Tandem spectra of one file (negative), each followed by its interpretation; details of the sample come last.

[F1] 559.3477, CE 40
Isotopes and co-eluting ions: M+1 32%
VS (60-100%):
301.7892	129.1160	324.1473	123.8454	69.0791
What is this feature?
Best ion formula, uncertain: C27H52NaO10-. Another ion of the same compound would help confirm this. Much of the strong signal is not assigned to this ion. It comes off at 310 s.

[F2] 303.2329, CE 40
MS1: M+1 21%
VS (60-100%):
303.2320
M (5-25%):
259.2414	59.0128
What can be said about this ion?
Composition C20H31O2-; not identified further. A better scan would help confirm this. It comes off at 311 s.

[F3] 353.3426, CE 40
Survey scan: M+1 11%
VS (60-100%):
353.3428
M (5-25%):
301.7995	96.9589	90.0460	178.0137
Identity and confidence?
Best ion formula, uncertain: C23H45O2-. It comes off at 312 s.

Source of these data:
Mass spectrometer: Thermo Q Exactive HF hybrid Orbitrap
Run type: blank
Dataset: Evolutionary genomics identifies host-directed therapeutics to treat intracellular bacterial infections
